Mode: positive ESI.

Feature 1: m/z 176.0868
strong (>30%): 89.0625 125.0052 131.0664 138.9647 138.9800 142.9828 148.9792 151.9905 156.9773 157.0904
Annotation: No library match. No confident formula. Precursor loses CH3NO to 131.0664. Elutes at 2.3 min.

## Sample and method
Sample origin: Homo sapiens
Mass spectrometer: maXis
Method: C18 reverse phase, ESI positive, maXis
Extract: ethanol-water 1:1
Clinical group: healthy
Material: facial skin swab
Data set: Shiseido skin samples
